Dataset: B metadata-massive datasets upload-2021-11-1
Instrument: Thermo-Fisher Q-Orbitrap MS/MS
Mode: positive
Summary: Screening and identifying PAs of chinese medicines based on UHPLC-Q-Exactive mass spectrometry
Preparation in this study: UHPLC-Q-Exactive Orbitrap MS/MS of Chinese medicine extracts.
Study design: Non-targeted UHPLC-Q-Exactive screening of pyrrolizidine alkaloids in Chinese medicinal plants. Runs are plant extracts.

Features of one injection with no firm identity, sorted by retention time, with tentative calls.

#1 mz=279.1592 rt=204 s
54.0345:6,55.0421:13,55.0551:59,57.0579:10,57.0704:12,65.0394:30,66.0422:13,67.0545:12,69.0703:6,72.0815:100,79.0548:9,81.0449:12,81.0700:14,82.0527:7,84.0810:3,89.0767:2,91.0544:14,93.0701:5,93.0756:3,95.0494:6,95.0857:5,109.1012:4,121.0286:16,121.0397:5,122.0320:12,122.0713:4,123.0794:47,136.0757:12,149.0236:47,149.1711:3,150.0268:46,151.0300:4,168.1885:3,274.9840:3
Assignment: Likely formula C16H22O4 ([M+H]+, ion C16H23O4+).

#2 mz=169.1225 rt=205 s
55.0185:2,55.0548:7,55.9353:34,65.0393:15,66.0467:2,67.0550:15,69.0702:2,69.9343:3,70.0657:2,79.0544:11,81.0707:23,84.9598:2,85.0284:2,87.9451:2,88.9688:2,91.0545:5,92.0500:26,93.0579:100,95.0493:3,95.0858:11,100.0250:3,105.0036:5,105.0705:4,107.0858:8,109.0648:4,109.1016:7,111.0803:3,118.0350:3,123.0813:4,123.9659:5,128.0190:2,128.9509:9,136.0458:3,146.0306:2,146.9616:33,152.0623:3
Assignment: Likely formula C10H16O2 ([M+H]+, ion C10H17O2+). Much of the strong signal is not assigned to this ion.

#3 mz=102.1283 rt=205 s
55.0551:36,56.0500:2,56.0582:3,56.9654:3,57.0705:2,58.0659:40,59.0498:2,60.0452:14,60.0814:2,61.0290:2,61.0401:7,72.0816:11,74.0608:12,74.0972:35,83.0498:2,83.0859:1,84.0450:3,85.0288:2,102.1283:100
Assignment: Mass differences fit C2H4 to 74.0972. Small ions: 57.0705 C4H9+. Formula: undetermined. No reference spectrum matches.

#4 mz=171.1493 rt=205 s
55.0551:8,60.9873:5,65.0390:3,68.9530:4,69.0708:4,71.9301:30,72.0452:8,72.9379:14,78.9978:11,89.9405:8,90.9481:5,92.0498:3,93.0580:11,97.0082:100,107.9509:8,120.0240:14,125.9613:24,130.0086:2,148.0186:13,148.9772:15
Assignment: Ion formula probably C9H19N2O+. The call may need more than this one scan. Much of the strong signal is not assigned to this ion.

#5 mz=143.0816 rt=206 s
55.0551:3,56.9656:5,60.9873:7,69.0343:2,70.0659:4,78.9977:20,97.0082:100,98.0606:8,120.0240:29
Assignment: Ion formula probably C6H11N2O2+. Much of the strong signal is not assigned to this ion.

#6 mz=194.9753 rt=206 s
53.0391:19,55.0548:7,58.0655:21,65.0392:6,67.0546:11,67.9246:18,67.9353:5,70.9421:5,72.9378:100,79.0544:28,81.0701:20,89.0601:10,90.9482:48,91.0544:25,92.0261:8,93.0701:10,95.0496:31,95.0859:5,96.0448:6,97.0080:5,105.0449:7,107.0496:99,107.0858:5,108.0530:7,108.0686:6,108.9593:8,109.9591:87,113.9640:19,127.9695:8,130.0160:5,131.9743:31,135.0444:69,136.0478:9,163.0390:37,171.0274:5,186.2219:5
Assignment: Formula: undetermined. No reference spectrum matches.

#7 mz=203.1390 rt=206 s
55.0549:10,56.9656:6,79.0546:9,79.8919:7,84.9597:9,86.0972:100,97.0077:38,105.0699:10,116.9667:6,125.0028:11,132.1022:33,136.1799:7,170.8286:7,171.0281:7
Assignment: Likely formula C9H18N2O3 ([M+H]+, ion C9H19N2O3+). Likely class: Carboxylic acids and derivatives.
Chance of each structure for C9H18N2O3 [M+H]+: Ala-Ile, CCC(C)C(NC(=O)C(C)N)C(=O)O 0.16 | Ala-Leu, CC(C)CC(NC(=O)C(C)N)C(=O)O 0.03 | Leu-ala, CC(C)CC(N)C(=O)NC(C)C(=O)O 0.03 | something else 0.78
Peak formulas, by exact mass: 132.1022 = C6H14NO2+ (loss of C3H5NO) | 105.0699 = C8H9+ (loss of CH10N2O3) | 86.0972 = C5H12N+ | 79.0546 = C6H7+ | 55.0549 = C4H7+

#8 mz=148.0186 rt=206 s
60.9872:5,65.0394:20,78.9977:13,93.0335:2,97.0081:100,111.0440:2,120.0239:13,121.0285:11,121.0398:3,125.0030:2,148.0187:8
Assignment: The ion is C11H2N+. May be an in-source fragment.

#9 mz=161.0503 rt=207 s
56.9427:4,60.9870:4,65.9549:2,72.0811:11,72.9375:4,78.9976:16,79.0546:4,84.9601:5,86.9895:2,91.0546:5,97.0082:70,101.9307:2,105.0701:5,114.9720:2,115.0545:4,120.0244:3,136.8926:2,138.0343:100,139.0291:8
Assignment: Formula: undetermined. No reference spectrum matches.

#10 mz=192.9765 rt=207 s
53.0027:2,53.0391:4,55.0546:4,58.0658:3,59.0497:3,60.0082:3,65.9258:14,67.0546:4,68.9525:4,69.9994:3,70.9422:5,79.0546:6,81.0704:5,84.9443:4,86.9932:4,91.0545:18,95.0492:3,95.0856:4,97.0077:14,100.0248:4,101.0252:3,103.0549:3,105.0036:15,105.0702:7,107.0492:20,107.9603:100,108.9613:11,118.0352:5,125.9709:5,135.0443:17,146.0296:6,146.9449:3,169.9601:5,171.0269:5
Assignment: Formula: undetermined. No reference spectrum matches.

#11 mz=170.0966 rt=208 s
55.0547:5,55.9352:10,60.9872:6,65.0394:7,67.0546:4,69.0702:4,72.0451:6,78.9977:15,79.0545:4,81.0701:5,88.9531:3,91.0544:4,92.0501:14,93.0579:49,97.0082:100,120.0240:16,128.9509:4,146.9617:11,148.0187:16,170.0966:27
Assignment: The ion is C12H12N+.

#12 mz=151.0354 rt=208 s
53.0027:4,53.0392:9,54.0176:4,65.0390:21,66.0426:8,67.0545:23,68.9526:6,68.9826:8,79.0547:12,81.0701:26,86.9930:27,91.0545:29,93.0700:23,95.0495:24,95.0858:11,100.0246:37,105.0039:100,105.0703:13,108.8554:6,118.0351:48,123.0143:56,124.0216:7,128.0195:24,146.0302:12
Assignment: Small ions: 95.0495 C6H7O+, 79.0547 C6H7+, 67.0545 C5H7+, 65.0390 C5H5+. Formula: undetermined. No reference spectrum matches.

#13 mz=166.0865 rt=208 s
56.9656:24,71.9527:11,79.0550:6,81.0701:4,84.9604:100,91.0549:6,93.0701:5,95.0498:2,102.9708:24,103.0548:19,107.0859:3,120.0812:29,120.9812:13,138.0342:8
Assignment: The ion is C9H12NO2+. Much of the strong signal is not assigned to this ion.

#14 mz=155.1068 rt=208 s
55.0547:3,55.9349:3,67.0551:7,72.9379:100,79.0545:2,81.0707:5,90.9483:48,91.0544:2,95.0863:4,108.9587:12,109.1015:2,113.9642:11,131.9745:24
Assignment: Likely formula C9H14O2 ([M+H]+, ion C9H15O2+). Much of the strong signal is not assigned to this ion.

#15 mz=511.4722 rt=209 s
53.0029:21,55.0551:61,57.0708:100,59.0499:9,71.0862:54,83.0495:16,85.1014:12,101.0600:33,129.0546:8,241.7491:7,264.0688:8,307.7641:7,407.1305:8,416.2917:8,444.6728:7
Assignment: Ion formula probably C32H63O4+. Likely class: Fatty Acyls.
Peak formulas, by exact mass: 129.0546 = C6H9O3+ | 101.0600 = C5H9O2+ | 85.1014 = C6H13+ | 83.0495 = C5H7O+ | 71.0862 = C5H11+ | 59.0499 = C3H7O+ | 57.0708 = C4H9+ | 55.0551 = C4H7+ | 53.0029 = C3HO+

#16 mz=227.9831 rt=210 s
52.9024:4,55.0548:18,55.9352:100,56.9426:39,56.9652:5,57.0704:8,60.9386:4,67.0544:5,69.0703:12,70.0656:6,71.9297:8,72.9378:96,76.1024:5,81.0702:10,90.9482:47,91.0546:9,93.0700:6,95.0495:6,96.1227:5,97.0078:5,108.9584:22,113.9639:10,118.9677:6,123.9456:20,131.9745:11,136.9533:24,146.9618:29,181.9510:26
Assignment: Reads as inorganic or metal-containing ion.
